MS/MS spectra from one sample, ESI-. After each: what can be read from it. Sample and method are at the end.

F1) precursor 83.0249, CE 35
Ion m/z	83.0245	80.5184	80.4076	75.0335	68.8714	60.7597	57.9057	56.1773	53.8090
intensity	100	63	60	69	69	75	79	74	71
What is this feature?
Ion formula probably C3H3N2O-. A better scan would help confirm this. Much of the strong signal is not assigned to this ion. RT 10.7 min.

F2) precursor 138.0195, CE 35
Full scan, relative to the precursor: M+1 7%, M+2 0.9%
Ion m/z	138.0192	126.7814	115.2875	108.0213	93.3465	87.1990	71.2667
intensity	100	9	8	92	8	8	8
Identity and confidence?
Composition C6H4NO3-; not identified further. A better scan would help confirm this. RT 10.7 min.

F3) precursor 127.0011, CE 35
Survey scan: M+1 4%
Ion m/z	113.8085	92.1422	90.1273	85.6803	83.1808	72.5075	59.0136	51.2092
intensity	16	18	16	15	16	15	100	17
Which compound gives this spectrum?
Composition C3H4NaO4-; not identified further. This ion alone may not settle the call. Much of the strong signal is not assigned to this ion. RT 10.7 min.

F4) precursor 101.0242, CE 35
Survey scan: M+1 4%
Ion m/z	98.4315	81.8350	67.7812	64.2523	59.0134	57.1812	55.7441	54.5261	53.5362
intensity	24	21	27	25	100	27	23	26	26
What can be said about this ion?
Composition C4H5O3-; not identified further. A better scan would help confirm this. Much of the strong signal is not assigned to this ion. RT 10.7 min.

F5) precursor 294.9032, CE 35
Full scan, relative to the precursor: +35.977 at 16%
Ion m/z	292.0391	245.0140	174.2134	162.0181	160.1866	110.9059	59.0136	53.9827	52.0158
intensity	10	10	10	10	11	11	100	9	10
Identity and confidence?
Probably not a sample metabolite as such: salt cluster ion, C4H6O8ClK2-. A better scan would help confirm this. RT 10.7 min.

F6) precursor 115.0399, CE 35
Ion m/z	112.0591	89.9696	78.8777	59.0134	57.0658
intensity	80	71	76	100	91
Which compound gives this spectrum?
Ion formula probably C5H7O3-. Much of the strong signal is not assigned to this ion. The spectrum may be mixed. RT 10.7 min.

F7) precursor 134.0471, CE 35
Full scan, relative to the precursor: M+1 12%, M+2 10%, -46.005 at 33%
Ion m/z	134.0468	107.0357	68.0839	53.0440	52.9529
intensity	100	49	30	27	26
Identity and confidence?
Composition C5H4N5-; not identified further. RT 10.7 min.

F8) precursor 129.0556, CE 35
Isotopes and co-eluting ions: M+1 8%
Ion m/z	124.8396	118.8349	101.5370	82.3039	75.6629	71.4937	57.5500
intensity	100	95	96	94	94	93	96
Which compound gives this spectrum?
Composition C6H9O3-; not identified further. A better scan would help confirm this. Much of the strong signal is not assigned to this ion. RT 10.7 min.

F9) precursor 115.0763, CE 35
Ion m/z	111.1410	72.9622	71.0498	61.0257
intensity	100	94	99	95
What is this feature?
Ion formula probably C6H11O2-. Much of the strong signal is not assigned to this ion. The spectrum may be mixed. RT 10.8 min.

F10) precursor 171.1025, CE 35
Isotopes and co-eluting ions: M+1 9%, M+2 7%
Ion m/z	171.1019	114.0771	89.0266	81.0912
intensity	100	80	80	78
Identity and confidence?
C9H15O3-; most likely C9H16O3 as [M-H]-. No structure assigned. RT 10.8 min.

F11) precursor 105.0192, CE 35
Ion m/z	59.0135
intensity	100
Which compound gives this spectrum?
Composition C3H5O4-; not identified further. A better scan would help confirm this. RT 10.8 min.
Assigned peaks: 59.0135 = C2H3O2-

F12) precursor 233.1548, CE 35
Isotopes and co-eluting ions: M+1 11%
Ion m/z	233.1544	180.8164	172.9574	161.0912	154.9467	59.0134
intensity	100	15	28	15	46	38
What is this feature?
Composition C15H21O2-; not identified further. RT 10.8 min.

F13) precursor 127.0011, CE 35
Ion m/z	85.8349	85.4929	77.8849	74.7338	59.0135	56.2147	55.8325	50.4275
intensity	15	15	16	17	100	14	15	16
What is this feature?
Composition C3H4NaO4-; not identified further. This ion alone may not settle the call. Much of the strong signal is not assigned to this ion. RT 10.8 min.

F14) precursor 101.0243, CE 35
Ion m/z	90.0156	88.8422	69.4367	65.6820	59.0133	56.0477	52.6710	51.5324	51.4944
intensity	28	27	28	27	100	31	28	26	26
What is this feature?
Ion formula probably C4H5O3-. Much of the strong signal is not assigned to this ion. RT 10.8 min.

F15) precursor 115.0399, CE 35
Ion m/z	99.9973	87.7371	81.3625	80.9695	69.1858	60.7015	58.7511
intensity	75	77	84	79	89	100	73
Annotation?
Ion formula probably C5H7O3-. A better scan would help confirm this. Much of the strong signal is not assigned to this ion. The spectrum may be mixed. RT 10.8 min.

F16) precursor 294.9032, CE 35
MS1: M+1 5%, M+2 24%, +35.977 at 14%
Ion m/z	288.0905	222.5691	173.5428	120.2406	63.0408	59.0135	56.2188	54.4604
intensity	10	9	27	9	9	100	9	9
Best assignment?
Probably not a sample metabolite as such: salt cluster ion, C4H6O8ClK2-. A better scan would help confirm this. RT 10.8 min.

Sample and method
Organism or sample type: Vibrio cholerae
Mass spectrometer: Thermo Fusion Orbitrap
Study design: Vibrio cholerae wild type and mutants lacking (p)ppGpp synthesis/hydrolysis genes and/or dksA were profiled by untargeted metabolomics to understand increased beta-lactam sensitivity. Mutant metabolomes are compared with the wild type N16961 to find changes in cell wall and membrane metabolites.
Strain: N16961 background
Material: bacterial cells
Method: hilic neg
Run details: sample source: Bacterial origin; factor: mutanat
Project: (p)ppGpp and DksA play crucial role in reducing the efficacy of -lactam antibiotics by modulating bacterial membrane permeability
